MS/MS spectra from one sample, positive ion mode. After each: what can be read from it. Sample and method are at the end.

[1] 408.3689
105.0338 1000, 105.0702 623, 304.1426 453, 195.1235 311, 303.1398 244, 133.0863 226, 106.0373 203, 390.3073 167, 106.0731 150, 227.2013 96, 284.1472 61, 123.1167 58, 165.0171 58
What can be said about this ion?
Small ions: 133.0863 C6H13O3+, 123.1167 C9H15+, 105.0702 C8H9+. Often a marker: 133.0863 (polyethylene glycol unit); isomers are possible. No confident formula. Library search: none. Retention time: 6.6 min.

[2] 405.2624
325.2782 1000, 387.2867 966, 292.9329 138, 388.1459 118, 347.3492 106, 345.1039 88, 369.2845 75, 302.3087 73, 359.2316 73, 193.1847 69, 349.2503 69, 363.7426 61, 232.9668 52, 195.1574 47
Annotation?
Composition C22H38NaO5+; not identified further. This ion alone may not settle the call. Some main peaks are unassigned, so the spectrum may be mixed. Retention time: 6.4 min.

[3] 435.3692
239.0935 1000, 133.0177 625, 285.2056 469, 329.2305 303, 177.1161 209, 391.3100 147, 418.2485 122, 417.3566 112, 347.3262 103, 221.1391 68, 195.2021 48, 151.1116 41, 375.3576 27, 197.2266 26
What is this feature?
Composition C24H51O6+; not identified further. A better scan would help confirm this. Some main peaks are unassigned, so the spectrum may be mixed. Retention time: 6.7 min.

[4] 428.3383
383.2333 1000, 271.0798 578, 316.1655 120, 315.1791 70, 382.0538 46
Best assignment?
Composition C24H46NO5+; not identified further. A better scan would help confirm this. Some main peaks are unassigned, so the spectrum may be mixed. Retention time: 6.4 min.

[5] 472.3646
315.1820 1000 [C16H27O6+], 472.3656 454 [precursor], 133.0866 363, 165.0918 260 [C10H13O2+], 427.3076 221 [C24H43O6+ loss of C2H7N], 121.0654 151 [C8H9O+], 209.1185 146 [C12H17O3+], 277.2178 139, 177.1133 73, 227.1291 45 [C12H19O4+], 233.1908 43 [C16H25O+], 271.1551 37, 147.0815 22
Best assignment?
C26H50NO6+; most likely C26H46O6 as [M+NH4]+. No structure assigned. Retention time: 6.3 min.
Ranked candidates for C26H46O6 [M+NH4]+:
  CCOCCOCCOCCOCCOCCOc1ccc(C(C)(C)CC(C)(C)C)cc1, p=0.12
  CCCCCCCC(C)(C)c1ccc(OCCOCCOCCOCCOCCO)cc1 (in silico), p=0.03
  something else, p=0.85

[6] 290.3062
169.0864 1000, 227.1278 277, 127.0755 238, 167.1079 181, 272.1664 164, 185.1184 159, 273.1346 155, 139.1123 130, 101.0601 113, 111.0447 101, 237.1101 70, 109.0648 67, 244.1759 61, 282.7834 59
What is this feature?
No confident formula. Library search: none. Retention time: 6.8 min.

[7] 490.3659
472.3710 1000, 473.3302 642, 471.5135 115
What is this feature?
Tentative composition C26H50NO7+. The selected precursor is its M+2 isotope peak. Retention time: 6.2 min.

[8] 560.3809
277.2176 1000 [C18H29O2+], 133.0866 756 [C6H13O3+], 165.0918 588 [C10H13O2+], 233.1911 487 [C16H25O+], 403.2347 433 [C20H35O8+], 121.0654 315 [C8H9O+], 209.1183 309 [C12H17O3+], 177.1130 239 [C8H17O4+], 560.3817 190 [precursor], 205.1081 176 [C9H17O5+], 321.2441 139 [C20H33O3+], 147.0812 133 [C10H11O+], 515.3605 122 [C28H51O8+ loss of CH3NO], 161.0817 68 [C7H13O4+]
Best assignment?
C29H54NO9+; most likely C29H50O9 as [M+NH4]+. No structure assigned. Retention time: 6.3 min.
Ranked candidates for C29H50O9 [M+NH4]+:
  CC(C)(C)CC(C)(C)c1ccc(OCCOCCOCCOCCOCCOCCOCCOC=O)cc1 (in silico), p=0.12
  something else, p=0.88

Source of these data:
Sample origin: Homo sapiens
Acquired on: LTQ Orbitrap Velos
Study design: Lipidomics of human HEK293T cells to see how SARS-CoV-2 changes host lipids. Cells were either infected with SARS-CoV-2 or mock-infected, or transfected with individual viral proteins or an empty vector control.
Sample metadata: strain: HEK293T-ACE2; treatment: mock infection; material: cells; time: 24 h
Data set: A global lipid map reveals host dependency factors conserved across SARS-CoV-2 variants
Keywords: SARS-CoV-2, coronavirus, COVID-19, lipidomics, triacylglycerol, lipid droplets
